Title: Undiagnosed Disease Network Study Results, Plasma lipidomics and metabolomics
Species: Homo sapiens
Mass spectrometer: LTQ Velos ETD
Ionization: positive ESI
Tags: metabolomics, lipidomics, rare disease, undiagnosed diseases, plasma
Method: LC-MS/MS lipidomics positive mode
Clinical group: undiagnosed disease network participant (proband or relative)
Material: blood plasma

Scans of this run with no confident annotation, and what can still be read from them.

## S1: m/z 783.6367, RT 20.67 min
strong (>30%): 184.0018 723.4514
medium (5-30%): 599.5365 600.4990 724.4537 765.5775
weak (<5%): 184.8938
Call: Composition C45H88N2O6P+; not identified further. This scan alone may not settle the call.

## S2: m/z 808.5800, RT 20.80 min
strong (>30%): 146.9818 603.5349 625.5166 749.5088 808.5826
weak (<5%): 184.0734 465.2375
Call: Ion formula probably C44H84NNaO8P+. Confidence 0.64.
Peaks:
  146.9818 C2H5NaO4P+
  603.5349 C39H71O4+
  749.5088 C41H75NaO8P+
  808.5826 C44H84NNaO8P+ (precursor)

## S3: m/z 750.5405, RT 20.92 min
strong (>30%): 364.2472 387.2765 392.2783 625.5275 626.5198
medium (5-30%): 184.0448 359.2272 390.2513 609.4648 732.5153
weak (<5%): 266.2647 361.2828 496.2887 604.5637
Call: Ion formula probably C43H77NO7P+. This scan alone may not settle the call. Confidence 0.88.
Peaks:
  364.2472 C21H34NO4+
  387.2765 C24H37NO3+•
  392.2783 C23H38NO4+
  604.5637 C39H74NO3+
  609.4648 C36H66O5P+

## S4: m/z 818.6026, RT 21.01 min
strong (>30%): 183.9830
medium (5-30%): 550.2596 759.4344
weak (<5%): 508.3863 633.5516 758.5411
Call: Ion formula probably C48H85NO7P+. This scan alone may not settle the call. Some main peaks are unassigned, so the spectrum may be mixed.

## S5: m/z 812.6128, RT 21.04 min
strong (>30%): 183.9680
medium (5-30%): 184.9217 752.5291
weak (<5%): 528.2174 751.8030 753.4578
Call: Ion formula probably C46H87NO8P+. This scan alone may not settle the call. Some main peaks are unassigned, so the spectrum may be mixed.

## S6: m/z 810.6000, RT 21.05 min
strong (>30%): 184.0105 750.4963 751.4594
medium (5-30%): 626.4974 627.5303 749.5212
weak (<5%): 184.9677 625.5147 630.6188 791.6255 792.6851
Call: Ion formula probably C46H85NO8P+. Some main peaks are unassigned, so the spectrum may be mixed.

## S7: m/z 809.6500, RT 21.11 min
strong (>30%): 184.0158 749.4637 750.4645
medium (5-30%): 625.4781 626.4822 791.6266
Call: Ion formula probably C47H90N2O6P+. This scan alone may not settle the call. Some main peaks are unassigned, so the spectrum may be mixed.

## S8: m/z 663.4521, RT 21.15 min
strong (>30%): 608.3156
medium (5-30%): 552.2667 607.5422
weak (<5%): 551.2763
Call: Composition C42H64O4P+; not identified further. This scan alone may not settle the call. Some main peaks are unassigned, so the spectrum may be mixed.

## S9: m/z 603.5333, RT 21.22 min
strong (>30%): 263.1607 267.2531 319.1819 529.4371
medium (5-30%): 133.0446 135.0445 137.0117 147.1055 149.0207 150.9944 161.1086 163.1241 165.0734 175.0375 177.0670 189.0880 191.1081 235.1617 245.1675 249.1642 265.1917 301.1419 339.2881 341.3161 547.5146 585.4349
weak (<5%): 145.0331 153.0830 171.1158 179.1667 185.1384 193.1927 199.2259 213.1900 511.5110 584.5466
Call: Ion formula probably C39H71O4+. Some main peaks are unassigned, so the spectrum may be mixed.

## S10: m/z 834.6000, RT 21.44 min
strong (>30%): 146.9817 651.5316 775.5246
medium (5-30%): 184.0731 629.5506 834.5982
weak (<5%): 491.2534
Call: Ion formula probably C46H86NNaO8P+. Class: Glycerophospholipids. Confidence 0.59.
Peaks:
  146.9817 C2H5NaO4P+
  629.5506 C41H73O4+
  775.5246 C43H77NaO8P+
  834.5982 C46H86NNaO8P+ (precursor)

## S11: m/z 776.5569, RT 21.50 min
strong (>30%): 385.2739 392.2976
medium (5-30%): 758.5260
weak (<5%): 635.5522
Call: Composition C45H79NO7P+; not identified further.

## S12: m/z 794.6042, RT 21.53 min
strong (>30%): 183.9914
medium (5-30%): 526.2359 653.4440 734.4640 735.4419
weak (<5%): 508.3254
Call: Likely the lipid PC 38:3 (C46H86NO8P, [M+H-H2O]+). Confidence 0.72.
Peaks:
  183.9914 C7H5O4P+•

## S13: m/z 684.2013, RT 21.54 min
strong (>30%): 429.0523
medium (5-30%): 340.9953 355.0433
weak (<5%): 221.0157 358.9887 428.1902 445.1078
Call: Reads as siloxane background ion. This scan alone may not settle the call. Confidence 0.93.

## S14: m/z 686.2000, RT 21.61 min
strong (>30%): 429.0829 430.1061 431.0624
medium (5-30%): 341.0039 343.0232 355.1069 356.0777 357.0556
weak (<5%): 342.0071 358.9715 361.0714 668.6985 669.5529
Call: Reads as siloxane background ion. This scan alone may not settle the call. Confidence 0.93.

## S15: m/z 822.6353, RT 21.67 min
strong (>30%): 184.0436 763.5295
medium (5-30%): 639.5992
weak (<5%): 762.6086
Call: Ion formula probably C48H89NO7P+. This scan alone may not settle the call. Confidence 0.79.

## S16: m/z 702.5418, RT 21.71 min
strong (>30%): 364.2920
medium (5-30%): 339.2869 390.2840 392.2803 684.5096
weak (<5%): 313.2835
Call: Ion formula probably C39H77NO7P+. This scan alone may not settle the call.
